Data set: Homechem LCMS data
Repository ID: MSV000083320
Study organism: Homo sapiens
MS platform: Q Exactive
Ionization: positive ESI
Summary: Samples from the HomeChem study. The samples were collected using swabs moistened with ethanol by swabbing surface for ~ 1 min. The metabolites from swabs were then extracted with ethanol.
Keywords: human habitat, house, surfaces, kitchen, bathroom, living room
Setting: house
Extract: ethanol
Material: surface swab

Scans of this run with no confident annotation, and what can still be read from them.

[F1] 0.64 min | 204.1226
81.0700: 0.26 C6H9+; 85.0284: 0.68 C4H5O2+; 103.8781: 0.25; 104.0708: 0.24; 109.0647: 0.41 C7H9O+ (C2H9NO3 lost); 114.0551: 0.32; 141.0916: 0.56 C8H13O2+ (CH5NO2 lost); 145.0491: 0.23 C6H9O4+ (C3H9N lost); 162.1277: 1.00; 169.0860: 0.27 C9H13O3+ (H2O + NH3 lost); 186.0928: 0.25
Result: Tentative composition C9H18NO4+. Confidence 0.84.

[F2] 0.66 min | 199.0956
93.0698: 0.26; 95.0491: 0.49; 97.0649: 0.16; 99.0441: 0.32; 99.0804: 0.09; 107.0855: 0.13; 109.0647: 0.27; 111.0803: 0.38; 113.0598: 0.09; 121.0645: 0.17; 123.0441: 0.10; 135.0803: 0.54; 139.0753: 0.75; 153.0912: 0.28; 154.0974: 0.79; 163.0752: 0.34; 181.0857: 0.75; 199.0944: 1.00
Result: Precursor loses H2O to 181.0857, 2 H2O to 163.0752, CH2O2 to 153.0912, C2H4O2 to 139.0753. Low-mass fragments fit 154.0974 C7H12N3O+, 123.0441 C7H7O2+, 113.0598 C6H9O2+, 109.0647 C7H9O+, 107.0855 C8H11+, 99.0804 C6H11O+, 99.0441 C5H7O2+, 97.0649 C6H9O+, 95.0491 C6H7O+, 93.0698 C7H9+.

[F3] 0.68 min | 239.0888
89.0597: 0.99 C4H9O2+; 91.0542: 0.03; 95.0853: 0.03; 97.0648: 0.02; 108.0443: 0.02; 109.0645: 0.04; 111.0801: 0.03; 123.0797: 0.02; 125.0595: 0.03; 133.0859: 0.23 C6H13O3+; 165.0661: 0.03; 179.0895: 0.05; 179.1056: 0.03; 181.0474: 0.04; 193.0850: 0.04; 193.1222: 0.02; 221.0792: 0.10 C10H14NaO4+ (H2O lost); 239.0887: 1.00 precursor
Result: Ion C10H16NaO5+, likely [M+Na]+ of C10H16O5; structure open. Confidence 0.88.

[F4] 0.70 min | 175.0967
87.0441: 1.00 C4H7O2+ (C4H8O2 lost); 91.0542: 0.11 C7H7+ (CH8O4 lost); 115.0389: 0.07 C5H7O3+ (C3H8O lost); 119.0857: 0.13; 129.0184: 0.06; 130.0970: 0.06; 133.1009: 0.13; 147.0439: 0.07; 147.0809: 0.08; 157.0167: 0.07
Result: Tentative composition C8H15O4+. Confidence 0.84.

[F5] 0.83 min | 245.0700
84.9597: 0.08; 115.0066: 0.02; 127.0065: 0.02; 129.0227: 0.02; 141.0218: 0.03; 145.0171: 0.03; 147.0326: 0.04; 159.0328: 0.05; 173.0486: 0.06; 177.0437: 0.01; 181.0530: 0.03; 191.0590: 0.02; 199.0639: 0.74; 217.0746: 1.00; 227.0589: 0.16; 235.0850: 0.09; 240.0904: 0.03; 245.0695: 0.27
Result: Reads as metal adduct ion. Confidence 0.85.

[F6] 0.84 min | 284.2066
89.0597: 0.60 C4H9O2+; 107.0699: 0.02; 133.0858: 0.50 C6H13O3+; 151.0967: 0.06 C6H15O4+; 177.1121: 0.08; 195.1227: 0.03; 197.7709: 0.02; 204.1852: 0.02; 239.1487: 1.00 C10H23O6+ (C2H7N lost); 243.0311: 0.05; 280.7570: 0.02; 284.2081: 0.03 precursor
Result: [M+NH4]+ of C12H26O6; best candidate, uncertain: 3,6,9,12,15-Pentaoxaheptadecan-1-ol, CCOCCOCCOCCOCCOCCO. Class: Organooxygen compounds. Confidence 0.54.
Structure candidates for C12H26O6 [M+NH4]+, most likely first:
  54% 3,6,9,12,15-Pentaoxaheptadecan-1-ol, CCOCCOCCOCCOCCOCCO
  46% something else

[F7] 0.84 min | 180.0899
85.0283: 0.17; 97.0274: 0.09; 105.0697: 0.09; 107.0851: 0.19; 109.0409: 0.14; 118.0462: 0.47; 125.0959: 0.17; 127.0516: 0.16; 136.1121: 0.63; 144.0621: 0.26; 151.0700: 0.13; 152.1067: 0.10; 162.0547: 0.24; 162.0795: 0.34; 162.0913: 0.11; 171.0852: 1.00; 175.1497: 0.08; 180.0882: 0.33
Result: Precursor loses H2O to 162.0795. Low-mass fragments fit 107.0851 C8H11+, 105.0697 C8H9+.

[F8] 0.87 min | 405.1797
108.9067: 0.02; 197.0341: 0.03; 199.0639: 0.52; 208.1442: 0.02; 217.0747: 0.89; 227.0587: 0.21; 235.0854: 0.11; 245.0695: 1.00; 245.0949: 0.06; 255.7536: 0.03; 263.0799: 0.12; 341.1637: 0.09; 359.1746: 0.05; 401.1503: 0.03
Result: Candidate ion formulas, none certain: C16H29N4O6S+ (90% of fragment height).

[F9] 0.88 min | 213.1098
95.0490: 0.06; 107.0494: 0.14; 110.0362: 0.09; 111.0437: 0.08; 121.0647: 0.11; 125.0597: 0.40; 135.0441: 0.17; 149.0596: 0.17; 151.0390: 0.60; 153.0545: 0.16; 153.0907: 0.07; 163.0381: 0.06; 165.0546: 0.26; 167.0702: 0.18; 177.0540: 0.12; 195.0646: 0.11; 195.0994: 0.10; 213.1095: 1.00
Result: Tentative composition C9H18NaO4+. This scan alone may not settle the call. Much of the strong signal is not assigned to this ion.

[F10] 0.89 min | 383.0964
185.0419: 0.18 C6H10NaO5+; 221.0422: 0.17 C9H10NaO5+; 233.1116: 0.05; 251.1220: 0.04; 283.3303: 0.03; 355.6529: 0.03; 381.3582: 0.03; 383.0944: 1.00 precursor
Result: Tentative composition C15H20NaO10+. This scan alone may not settle the call. Confidence 0.87.
Structure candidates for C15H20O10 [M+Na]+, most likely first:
  6% COc1cc(C(=O)O)c(OC)cc1OC1OC(CO)C(O)C(O)C1O (in silico)
  5% Glucosyringic acid, COc1cc(C(=O)O)cc(OC)c1OC1OC(CO)C(O)C(O)C1O
  5% COc1cc(C(=O)OC2OC(CO)C(O)C(O)C2O)cc(O)c1OC
  5% Benzoic acid + 1O, 2MeO, O-Hex, COc1cc(C(=O)OC2OC(CO)C(O)C(O)C2O)cc(OC)c1O
  79% something else

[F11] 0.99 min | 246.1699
86.0602: 0.03; 87.9702: 0.02; 97.0648: 0.03; 99.0440: 0.23 C5H7O2+; 115.0754: 0.14 C6H11O2+; 127.0751: 0.08 C7H11O2+; 160.9340: 0.02; 184.8097: 0.03; 187.0964: 1.00 C9H15O4+ (C3H9N lost); 200.0669: 0.07; 218.0787: 0.09; 225.9782: 0.02; 228.1212: 0.03; 246.1702: 0.32 precursor
Result: Ion C12H24NO4+, likely [M]+ of C12H24NO4; structure open. Class: Organonitrogen compounds. Confidence 0.90.

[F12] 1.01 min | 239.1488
87.0441: 0.02; 89.0597: 1.00 C4H9O2+ (piece *CCOCCO); 95.0492: 0.01; 107.0702: 0.02; 109.0646: 0.01; 111.0805: 0.03; 133.0858: 0.34 C6H13O3+ (piece *CCOCCOCCO); 135.0808: 0.01; 151.0963: 0.01; 161.0958: 0.01; 175.0752: 0.01; 177.1120: 0.02; 179.0703: 0.02; 193.0849: 0.01; 195.1226: 0.03; 221.0794: 0.03; 221.1170: 0.02; 239.1488: 0.08 precursor
Result: [M+H]+ of C10H22O6, probably pentaethylene glycol, OCCOCCOCCOCCOCCO. Class: Organooxygen compounds. Confidence 0.89.
Structure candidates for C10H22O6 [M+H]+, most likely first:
  89% pentaethylene glycol, OCCOCCOCCOCCOCCO
  11% something else

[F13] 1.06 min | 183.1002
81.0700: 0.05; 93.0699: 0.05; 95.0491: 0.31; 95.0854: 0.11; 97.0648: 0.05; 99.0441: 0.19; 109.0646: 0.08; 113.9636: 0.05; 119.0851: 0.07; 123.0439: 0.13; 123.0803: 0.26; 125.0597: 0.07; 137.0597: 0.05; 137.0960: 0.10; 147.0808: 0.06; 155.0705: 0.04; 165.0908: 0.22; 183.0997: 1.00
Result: Precursor loses H2O to 165.0908, CH2O2 + H2O to 119.0851. Low-mass fragments fit 155.0705 C8H11O3+, 125.0597 C7H9O2+, 119.0851 C9H11+, 99.0441 C5H7O2+, 97.0648 C6H9O+, 95.0854 C7H11+, 95.0491 C6H7O+, 93.0699 C7H9+, 81.0700 C6H9+.

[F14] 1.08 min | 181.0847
83.0493: 0.04 C5H7O+ (C5H6O2 lost); 91.0542: 0.06 C7H7+ (C3H6O3 lost); 93.0698: 0.18 C7H9+ (C3H4O3 lost); 95.0491: 0.16 C6H7O+ (C4H6O2 lost); 99.0440: 0.14 C5H7O2+ (C5H6O lost); 107.0854: 0.07 C8H11+ (C2H2O3 lost); 111.0802: 0.04 C7H11O+ (C3H2O2 lost); 117.0698: 0.04 C9H9+ (CH2O2 + H2O lost); 121.0647: 0.19 C8H9O+ (C2H4O2 lost); 123.0439: 0.10 C7H7O2+ (C3H6O lost); 135.0804: 0.26; 139.0752: 0.06 C8H11O2+ (C2H2O lost); 141.0548: 0.06 C7H9O3+ (C3H4 lost); 149.0599: 0.04 C9H9O2+ (CH4O lost); 153.0909: 0.06 C9H13O2+ (CO lost); 163.0752: 0.22 C10H11O2+ (H2O lost); 166.0625: 0.07 C9H10O3+•; 181.0854: 1.00 precursor
Result: Tentative composition C10H13O3+. This scan alone may not settle the call. Confidence 0.83.

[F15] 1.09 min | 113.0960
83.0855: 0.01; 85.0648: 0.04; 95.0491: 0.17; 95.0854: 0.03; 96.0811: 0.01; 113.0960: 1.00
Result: Ion C7H13O+, likely [M+H]+ of C7H12O; structure open.

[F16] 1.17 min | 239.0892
89.0598: 0.29 C4H9O2+; 95.0490: 0.04 C6H7O+; 99.0441: 0.05 C5H7O2+; 111.0439: 0.04 C6H7O2+; 111.0803: 0.04 C7H11O+; 123.0793: 0.04; 123.9514: 0.04; 133.0860: 0.10 C6H13O3+; 149.0591: 0.05 C9H9O2+ (CH7NaO3 lost); 151.0753: 0.05 C9H11O2+ (CH5NaO3 lost); 161.0597: 0.04 C10H9O2+ (H7NaO3 lost); 175.0751: 0.06; 179.0702: 0.11 C10H11O3+ (H5NaO2 lost); 193.0859: 0.08; 203.0701: 0.05; 221.0795: 0.13 C10H14NaO4+ (H2O lost); 221.1178: 0.07; 239.0889: 1.00 precursor
Result: Ion C10H16NaO5+, likely [M+Na]+ of C10H16O5; structure open. This scan alone may not settle the call. Confidence 0.85.

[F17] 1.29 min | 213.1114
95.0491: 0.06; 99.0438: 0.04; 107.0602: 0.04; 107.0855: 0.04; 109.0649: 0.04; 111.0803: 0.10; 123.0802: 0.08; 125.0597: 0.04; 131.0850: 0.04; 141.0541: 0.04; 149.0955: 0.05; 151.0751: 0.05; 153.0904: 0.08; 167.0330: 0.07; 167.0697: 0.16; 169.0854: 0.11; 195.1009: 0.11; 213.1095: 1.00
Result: Precursor loses H2O to 195.1009, C2H6O to 167.0697, C2H4O2 to 153.0904, CH2O2 + H2O to 149.0955. Low-mass fragments fit 125.0597 C7H9O2+, 109.0649 C7H9O+, 107.0855 C8H11+, 107.0602 C6H7N2+, 95.0491 C6H7O+.

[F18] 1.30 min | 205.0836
107.0853: 0.04 C8H11+ (C2H3NaO3 lost); 119.0853: 0.04; 138.8649: 0.03; 145.0648: 0.06 C10H9O+ (H5NaO2 lost); 145.1012: 0.07; 147.0416: 0.91 C7H8NaO2+ (C3H6O lost); 159.0810: 0.07; 159.1173: 0.03; 162.0650: 0.04; 163.0754: 0.05 C10H11O2+ (H3NaO lost); 163.1115: 0.10; 177.0903: 0.05; 205.0835: 1.00 precursor
Result: Tentative composition C10H14NaO3+. Confidence 0.73.
Structure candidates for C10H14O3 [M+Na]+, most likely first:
  9% 2,2,6-trimethyl-7,7a-dihydro-3aH-1,3-benzodioxol-4-one, CC1=CC(=O)C2OC(C)(C)OC2C1
  7% 2,2-dimethyl-4,4a,8,8a-tetrahydro-1,3-benzodioxin-5-one, CC1(C)OCC2C(=O)C=CCC2O1
  6% 5-[(4S)-2,2-dimethyl-1,3-dioxolan-4-yl]penta-2,4-dienal, CC1(C)OCC(C=CC=CC=O)O1
  4% 2,2,3a-trimethyl-4,7a-dihydro-1,3-benzodioxol-5-one, CC1(C)OC2C=CC(=O)CC2(C)O1
  3% 2,2,7a-trimethyl-3a,4-dihydro-1,3-benzodioxol-5-one, CC1(C)OC2CC(=O)C=CC2(C)O1
  71% something else

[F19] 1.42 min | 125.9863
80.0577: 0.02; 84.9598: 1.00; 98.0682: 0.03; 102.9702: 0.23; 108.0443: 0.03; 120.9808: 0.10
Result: Likely calcium adduct ion: CaC3H4NO2+. Confidence 0.65.

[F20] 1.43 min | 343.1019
81.0338: 0.15 C5H5O+; 82.9409: 0.02; 85.0284: 0.04; 95.0492: 0.03; 109.0283: 0.05 C6H5O2+; 117.9791: 0.02; 123.0439: 0.03; 126.9166: 0.02; 127.0387: 0.02; 140.0462: 0.09; 155.0702: 0.07 C8H11O3+; 171.0652: 0.04 C8H11O4+; 181.0494: 1.00 C9H9O4+; 199.0603: 0.03; 244.2856: 0.02; 325.0912: 0.09 C15H17O8+ (H2O lost)
Result: Tentatively COc1cc(C(=O)OCC2OC(O)C(O)C(O)C2O)cc(OC)c1O or a related isomer (C15H20O10, [M+H-H2O]+). Class: Tannins. Confidence 0.59.
Structure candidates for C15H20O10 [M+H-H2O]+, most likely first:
  59% COc1cc(C(=O)OCC2OC(O)C(O)C(O)C2O)cc(OC)c1O
  5% Benzoic acid + 1O, 2MeO, O-Hex, COc1cc(C(=O)OC2OC(CO)C(O)C(O)C2O)cc(OC)c1O
  36% something else

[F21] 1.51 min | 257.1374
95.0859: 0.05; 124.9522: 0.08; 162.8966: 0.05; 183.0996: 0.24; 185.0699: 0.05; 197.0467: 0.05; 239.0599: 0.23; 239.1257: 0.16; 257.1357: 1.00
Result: The ion is C11H22NaO5+. This scan alone may not settle the call.

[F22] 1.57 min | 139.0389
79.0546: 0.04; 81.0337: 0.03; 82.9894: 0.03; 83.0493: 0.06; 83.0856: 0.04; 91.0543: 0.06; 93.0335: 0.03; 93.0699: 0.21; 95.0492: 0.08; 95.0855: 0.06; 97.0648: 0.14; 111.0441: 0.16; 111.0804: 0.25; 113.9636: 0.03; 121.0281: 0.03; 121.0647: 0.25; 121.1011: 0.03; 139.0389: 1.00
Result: The ion is C7H7O3+.

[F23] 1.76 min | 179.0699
91.0543: 0.13 C7H7+ (C3H4O3 lost); 105.0699: 0.12 C8H9+ (C2H2O3 lost); 107.0491: 0.14 C7H7O+ (C3H4O2 lost); 109.0648: 0.06 C7H9O+ (C3H2O2 lost); 119.0491: 0.44 C8H7O+ (C2H4O2 lost); 119.0855: 0.21; 121.0647: 0.07 C8H9O+ (C2H2O2 lost); 133.1010: 0.37; 137.0599: 0.07 C8H9O2+ (C2H2O lost); 137.0961: 0.08; 143.0854: 0.08; 147.0439: 1.00 C9H7O2+ (CH4O lost); 151.0752: 0.18 C9H11O2+ (CO lost); 151.1118: 0.10; 161.0599: 0.11 C10H9O2+ (H2O lost); 161.0791: 0.13; 161.0961: 0.24; 179.0703: 0.28 precursor
Result: Tentatively Methyl 4-hydroxycinnamate, COC(=O)C=Cc1ccc(O)cc1 or a related isomer (C10H10O3, [M+H]+). Confidence 0.54.
Structure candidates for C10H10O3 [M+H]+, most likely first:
  34% Methyl 4-hydroxycinnamate, COC(=O)C=Cc1ccc(O)cc1
  7% Coniferyl aldehyde, COc1cc(C=CC=O)ccc1O
  59% something else

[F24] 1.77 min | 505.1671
137.0594: 0.14 C8H9O2+; 147.1088: 0.04; 162.9499: 0.05; 168.9861: 0.05; 185.0430: 0.05; 187.0739: 0.04 C10H12NaO2+; 203.0524: 1.00 C6H12NaO6+; 259.7752: 0.05; 325.1053: 0.18 C17H18NaO5+; 505.1671: 0.62 precursor
Result: Tentatively Hovetrichoside A, COc1cc(C(CO)C(OC2OC(CO)C(O)C(O)C2O)c2ccc(O)c(OC)c2)ccc1O or a related isomer (C23H30O11, [M+Na]+). Class: Stilbenes. Confidence 0.59.
Structure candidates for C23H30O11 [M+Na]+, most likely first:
  59% Hovetrichoside A, COc1cc(C(CO)C(OC2OC(CO)C(O)C(O)C2O)c2ccc(O)c(OC)c2)ccc1O
  41% something else

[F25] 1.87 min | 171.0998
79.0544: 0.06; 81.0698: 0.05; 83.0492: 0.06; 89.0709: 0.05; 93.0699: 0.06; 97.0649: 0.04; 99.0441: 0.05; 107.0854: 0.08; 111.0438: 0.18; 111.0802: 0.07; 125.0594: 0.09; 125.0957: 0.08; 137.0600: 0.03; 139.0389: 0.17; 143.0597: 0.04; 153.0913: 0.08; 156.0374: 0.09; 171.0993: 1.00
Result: Low-mass fragments fit 107.0854 C8H11+, 99.0441 C5H7O2+, 97.0649 C6H9O+, 93.0699 C7H9+, 83.0492 C5H7O+, 81.0698 C6H9+, 79.0544 C6H7+.
